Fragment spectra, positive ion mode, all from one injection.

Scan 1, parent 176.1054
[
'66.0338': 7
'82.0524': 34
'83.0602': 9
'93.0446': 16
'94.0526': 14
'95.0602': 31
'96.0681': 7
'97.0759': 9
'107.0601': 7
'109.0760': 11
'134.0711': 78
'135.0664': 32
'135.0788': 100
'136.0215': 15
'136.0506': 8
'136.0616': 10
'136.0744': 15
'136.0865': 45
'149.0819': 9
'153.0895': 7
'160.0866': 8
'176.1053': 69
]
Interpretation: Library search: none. No confident formula. By mass alone: 160.0866 C9H10N3+, 149.0819 C7H9N4+, 136.0865 C7H10N3+, 135.0664 C6H7N4+, 134.0711 C7H8N3+, 109.0760 C6H9N2+, 107.0601 C6H7N2+, 66.0338 C4H4N+. Retention time: 690 s.

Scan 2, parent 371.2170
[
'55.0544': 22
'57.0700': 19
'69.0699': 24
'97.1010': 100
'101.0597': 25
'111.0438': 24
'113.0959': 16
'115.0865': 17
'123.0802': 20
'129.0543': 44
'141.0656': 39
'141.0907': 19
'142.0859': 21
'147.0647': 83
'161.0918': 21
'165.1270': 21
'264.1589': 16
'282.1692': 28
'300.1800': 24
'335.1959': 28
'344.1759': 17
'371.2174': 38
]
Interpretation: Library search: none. Formula candidates: C18H31N2O6+ (96% of fragment height). If right, neutral C18H30N2O6, [M+H]+. If C18H31N2O6+: assigned ions: 335.1959 C18H27N2O4+, 300.1800 C15H26NO5+, 282.1692 C15H24NO4+, 264.1589 C15H22NO3+, 165.1270 C11H17O+, 161.0918 C6H13N2O3+, 147.0647 C6H11O4+, 142.0859 C7H12NO2+, 141.0907 C8H13O2+, 141.0656 C6H9N2O2+, 129.0543 C6H9O3+, 123.0802 C8H11O+, 115.0865 C5H11N2O+, 113.0959 C7H13O+, 111.0438 C6H7O2+, 101.0597 C5H9O2+, 97.1010 C7H13+, 69.0699 C5H9+, 57.0700 C4H9+, 55.0544 C4H7+. Mass differences fit 2 H2O to 335.1959. Retention time: 692 s.

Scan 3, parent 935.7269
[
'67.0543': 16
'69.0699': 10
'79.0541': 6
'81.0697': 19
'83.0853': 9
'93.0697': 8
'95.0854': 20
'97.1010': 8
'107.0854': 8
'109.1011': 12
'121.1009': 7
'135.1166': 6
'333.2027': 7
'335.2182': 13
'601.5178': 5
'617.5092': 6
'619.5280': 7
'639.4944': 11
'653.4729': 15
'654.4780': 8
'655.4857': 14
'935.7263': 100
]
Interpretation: C57H100NaO8+; most likely C57H100O8 as [M+Na]+. No structure assigned. A better scan would help confirm this. Retention time: 690 s.
Annotated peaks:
67.0543 C5H7+
69.0699 C5H9+
79.0541 C6H7+
81.0697 C6H9+
83.0853 C6H11+
93.0697 C7H9+
95.0854 C7H11+
97.1010 C7H13+
107.0854 C8H11+
109.1011 C8H13+
121.1009 C9H13+
135.1166 C10H15+
333.2027 C18H30NaO4+
335.2182 C18H32NaO4+
601.5178 C39H69O4+
617.5092 C37H70NaO5+
639.4944 C39H68NaO5+
653.4729 C39H66NaO6+
935.7263 C57H100NaO8+ precursor

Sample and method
Organism: Alternaria
Mass spectrometer: Q Exactive
Run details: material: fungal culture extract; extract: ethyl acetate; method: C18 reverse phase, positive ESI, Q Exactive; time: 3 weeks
Title: Chemical and Genetic Fungal Diversity
Keywords: LCMS, ALTERNARIA
Accession: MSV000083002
